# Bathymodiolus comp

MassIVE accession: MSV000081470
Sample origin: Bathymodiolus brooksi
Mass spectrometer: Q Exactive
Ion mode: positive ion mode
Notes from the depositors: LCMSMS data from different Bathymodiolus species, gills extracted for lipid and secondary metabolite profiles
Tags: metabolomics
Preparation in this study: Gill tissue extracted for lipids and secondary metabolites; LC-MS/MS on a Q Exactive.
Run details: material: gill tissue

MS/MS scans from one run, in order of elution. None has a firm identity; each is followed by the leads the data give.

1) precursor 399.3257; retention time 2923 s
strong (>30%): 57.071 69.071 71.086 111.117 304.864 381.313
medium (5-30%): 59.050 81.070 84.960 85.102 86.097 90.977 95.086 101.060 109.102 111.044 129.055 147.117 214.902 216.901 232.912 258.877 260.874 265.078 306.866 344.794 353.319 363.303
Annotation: Fragments with one fitting formula: 129.055 C6H9O3+, 111.117 C8H15+, 111.044 C6H7O2+, 109.102 C8H13+, 101.060 C5H9O2+, 95.086 C7H11+, 86.097 C5H12N+, 85.102 C6H13+, 81.070 C6H9+, 71.086 C5H11+, 69.071 C5H9+. Formula: undetermined. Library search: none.

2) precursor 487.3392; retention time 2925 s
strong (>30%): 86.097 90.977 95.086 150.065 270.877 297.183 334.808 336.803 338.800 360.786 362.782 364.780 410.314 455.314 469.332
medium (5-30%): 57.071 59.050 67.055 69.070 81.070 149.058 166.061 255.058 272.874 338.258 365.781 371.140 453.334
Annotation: Losses from the precursor: CH4O to 455.314. Fragments with one fitting formula: 95.086 C7H11+, 86.097 C5H12N+, 81.070 C6H9+, 69.070 C5H9+, 67.055 C5H7+. Formula: undetermined. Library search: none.

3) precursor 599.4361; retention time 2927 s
strong (>30%): 59.050 [C3H7O+] 101.060 [C5H9O2+]
medium (5-30%): 89.060 [C4H9O2+] 90.977 95.086 [C7H11+] 117.091 [C6H13O2+] 364.782 453.679
weak (<5%): 51.073 57.034 [C3H5O+] 92.018 112.860 115.075 [C6H11O2+] 139.016 220.937 360.789 362.783 383.708 471.692 530.761 568.292
Annotation: [M+H]+ of C30H62O11; probably PPG (10), CC(O)COC(C)COC(C)COC(C)COC(C)COC(C)COC(C)COC(C)COC(C)COC(C)CO or a near isomer. A better scan would help confirm this. Confidence 0.77.
Structure candidates for C30H62O11 [M+H]+, most likely first: PPG (10), CC(O)COC(C)COC(C)COC(C)COC(C)COC(C)COC(C)COC(C)COC(C)COC(C)CO, p=21%; CC(O)COC(C)COC(C)COC(C)COC(C)COCC(C)OCC(C)OCC(C)OCC(C)OCC(C)O, p=3%; none of these, p=76%

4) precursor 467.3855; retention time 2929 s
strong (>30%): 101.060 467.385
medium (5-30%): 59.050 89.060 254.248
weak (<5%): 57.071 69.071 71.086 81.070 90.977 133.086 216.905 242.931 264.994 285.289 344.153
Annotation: Fragments with one fitting formula: 101.060 C5H9O2+, 89.060 C4H9O2+, 59.050 C3H7O+. Tentative formulas, best first: C27H51N2O4+ 0.16. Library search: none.

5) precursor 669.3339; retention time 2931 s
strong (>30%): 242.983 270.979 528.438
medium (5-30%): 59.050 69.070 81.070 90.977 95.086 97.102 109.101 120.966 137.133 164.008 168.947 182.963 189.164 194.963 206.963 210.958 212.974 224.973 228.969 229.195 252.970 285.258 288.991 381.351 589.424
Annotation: Fragments with one fitting formula: 137.133 C10H17+, 109.101 C8H13+, 97.102 C7H13+, 95.086 C7H11+, 81.070 C6H9+, 69.070 C5H9+, 59.050 C3H7O+. Formula: undetermined. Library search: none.

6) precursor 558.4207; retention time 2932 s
strong (>30%): 59.050 [C3H7O+] 117.091 [C6H13O2+]
medium (5-30%): 57.034 [C3H5O+] 115.076 [C6H11O2+]
weak (<5%): 86.097 87.045 90.977 95.086 133.086 175.132 278.947 283.846 362.782 364.780 368.777 405.030
Annotation: Tentatively PPG (9), CC(O)COC(C)COC(C)COC(C)COC(C)COC(C)COC(C)COC(C)COC(C)CO (C27H56O10, [M+NH4]+). Class: Organooxygen compounds. Confidence 0.58.
Structure candidates for C27H56O10 [M+NH4]+, most likely first: PPG (9), CC(O)COC(C)COC(C)COC(C)COC(C)COC(C)COC(C)COC(C)COC(C)CO, p=58%; none of these, p=42%

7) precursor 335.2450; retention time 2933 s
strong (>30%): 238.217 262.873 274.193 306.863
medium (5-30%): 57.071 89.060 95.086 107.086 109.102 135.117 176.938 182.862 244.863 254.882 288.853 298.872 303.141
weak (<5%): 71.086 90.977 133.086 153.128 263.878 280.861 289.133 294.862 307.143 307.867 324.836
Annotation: Fragments with one fitting formula: 135.117 C10H15+, 109.102 C8H13+, 107.086 C8H11+, 95.086 C7H11+, 89.060 C4H9O2+. Formula: undetermined. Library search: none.

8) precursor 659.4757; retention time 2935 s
strong (>30%): 282.243 [C17H32NO2+] 518.457 [C33H60NO3+ (loss of C2H8NO4P)]
medium (5-30%): 59.050 [C3H7O+] 101.060 [C5H9O2+] 519.460
weak (<5%): 89.060 310.276 311.258
Annotation: Likely the lipid PE-Cer 33:3;O3 (C35H67N2O7P, [M+H]+). Confidence 0.74.

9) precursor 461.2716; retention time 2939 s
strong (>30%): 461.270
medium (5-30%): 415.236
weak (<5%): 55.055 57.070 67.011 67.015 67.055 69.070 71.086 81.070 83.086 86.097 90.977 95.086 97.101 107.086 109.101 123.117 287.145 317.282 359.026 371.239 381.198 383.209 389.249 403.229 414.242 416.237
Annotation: Fragments with one fitting formula: 109.101 C8H13+, 107.086 C8H11+, 97.101 C7H13+, 95.086 C7H11+, 86.097 C5H12N+, 83.086 C6H11+, 81.070 C6H9+, 71.086 C5H11+, 69.070 C5H9+, 67.055 C5H7+, 57.070 C4H9+. Formula: undetermined. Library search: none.

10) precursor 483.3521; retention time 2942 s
strong (>30%): 59.050 [C3H7O+]
medium (5-30%): 57.034 [C3H5O+] 89.060 [C4H9O2+] 90.977 101.060 [C5H9O2+] 117.091 [C6H13O2+]
weak (<5%): 57.071 81.070 86.097 133.086 175.133 334.806 360.786
Annotation: [M+H]+ of C24H50O9; probably PPG (8), CC(O)COC(C)COC(C)COC(C)COC(C)COC(C)COC(C)COC(C)CO or a near isomer. Class: Organooxygen compounds. Confidence 0.84.
Structure candidates for C24H50O9 [M+H]+, most likely first: PPG (8), CC(O)COC(C)COC(C)COC(C)COC(C)COC(C)COC(C)COC(C)CO, p=12%; CC(O)COC(C)COC(C)COC(C)COCC(C)OCC(C)OCC(C)OCC(C)O, p=8%; none of these, p=80%

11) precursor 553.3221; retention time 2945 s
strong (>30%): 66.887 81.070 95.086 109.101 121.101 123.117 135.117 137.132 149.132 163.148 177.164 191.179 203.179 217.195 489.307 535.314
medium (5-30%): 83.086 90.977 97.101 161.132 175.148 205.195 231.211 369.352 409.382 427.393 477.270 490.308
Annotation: Losses from the precursor: H2O to 535.314, CH2O2 + H2O to 489.307. Fragments with one fitting formula: 163.148 C12H19+, 161.132 C12H17+, 137.132 C10H17+, 135.117 C10H15+, 123.117 C9H15+, 121.101 C9H13+, 109.101 C8H13+, 97.101 C7H13+, 95.086 C7H11+, 83.086 C6H11+, 81.070 C6H9+. Formula: undetermined. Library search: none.

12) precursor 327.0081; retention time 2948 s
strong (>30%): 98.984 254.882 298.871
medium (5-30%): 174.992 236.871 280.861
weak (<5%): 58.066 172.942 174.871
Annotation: Best ion formula, uncertain: C9H19Cl3O4P+. Class: Organic phosphoric acids and derivatives. Confidence 0.66.
Structure candidates for C9H18Cl3O4P [M+H]+, most likely first: Tris(1-chloro-2-propyl)phosphate, CC(CCl)OP(=O)(OC(C)CCl)OC(C)CCl, p=22%; none of these, p=78%

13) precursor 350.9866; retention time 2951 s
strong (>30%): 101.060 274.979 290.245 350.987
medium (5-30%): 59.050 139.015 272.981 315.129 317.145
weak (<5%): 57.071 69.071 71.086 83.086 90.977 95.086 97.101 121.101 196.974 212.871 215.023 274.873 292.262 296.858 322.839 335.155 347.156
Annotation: Fragments with one fitting formula: 101.060 C5H9O2+, 59.050 C3H7O+. Formula: undetermined. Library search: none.

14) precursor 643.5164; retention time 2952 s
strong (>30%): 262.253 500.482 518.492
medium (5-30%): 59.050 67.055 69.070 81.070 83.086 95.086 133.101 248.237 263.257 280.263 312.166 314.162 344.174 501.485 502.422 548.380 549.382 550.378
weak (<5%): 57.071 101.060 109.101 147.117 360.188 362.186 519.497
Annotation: Ion formula C36H72N2O5P+; adduct and structure open.

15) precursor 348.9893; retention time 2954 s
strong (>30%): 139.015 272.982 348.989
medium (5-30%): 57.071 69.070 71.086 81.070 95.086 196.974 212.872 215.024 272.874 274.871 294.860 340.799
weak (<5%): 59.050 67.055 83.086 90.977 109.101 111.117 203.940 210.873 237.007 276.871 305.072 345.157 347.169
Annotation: Ion formula C9H18Cl3NaO4P+; adduct and structure open.

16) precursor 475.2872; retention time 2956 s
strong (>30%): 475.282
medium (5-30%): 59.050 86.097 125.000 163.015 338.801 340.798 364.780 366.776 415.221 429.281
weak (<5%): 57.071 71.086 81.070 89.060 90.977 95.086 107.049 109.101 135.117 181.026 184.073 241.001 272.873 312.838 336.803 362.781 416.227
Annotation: Fragments with one fitting formula: 135.117 C10H15+, 109.101 C8H13+, 107.049 C7H7O+, 95.086 C7H11+, 89.060 C4H9O2+, 86.097 C5H12N+, 81.070 C6H9+, 71.086 C5H11+, 57.071 C4H9+. Formula: undetermined. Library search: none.

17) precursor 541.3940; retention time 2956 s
strong (>30%): 59.050 [C3H7O+]
medium (5-30%): 57.034 [C3H5O+] 66.978 89.060 [C4H9O2+] 90.977 101.060 [C5H9O2+] 117.091 [C6H13O2+] 133.086 [C6H13O3+] 342.797 364.780
weak (<5%): 57.071 66.982 69.070 71.086 175.133 274.953 344.794 366.780 368.776
Annotation: Tentatively PPG (9), CC(O)COC(C)COC(C)COC(C)COC(C)COC(C)COC(C)COC(C)COC(C)CO (C27H56O10, [M+H]+). Class: Organooxygen compounds. Confidence 0.62.
Structure candidates for C27H56O10 [M+H]+, most likely first: PPG (9), CC(O)COC(C)COC(C)COC(C)COC(C)COC(C)COC(C)COC(C)COC(C)CO, p=62%; none of these, p=38%

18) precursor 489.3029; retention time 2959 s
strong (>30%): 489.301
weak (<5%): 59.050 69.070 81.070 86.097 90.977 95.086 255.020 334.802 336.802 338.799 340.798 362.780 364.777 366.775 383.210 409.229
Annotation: Fragments with one fitting formula: 95.086 C7H11+, 86.097 C5H12N+, 81.070 C6H9+, 69.070 C5H9+, 59.050 C3H7O+. Formula: undetermined. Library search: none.

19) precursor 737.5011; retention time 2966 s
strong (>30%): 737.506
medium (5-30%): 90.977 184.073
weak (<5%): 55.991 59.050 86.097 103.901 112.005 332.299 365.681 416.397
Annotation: Fragments with one fitting formula: 86.097 C5H12N+, 59.050 C3H7O+. Formula: undetermined. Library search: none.
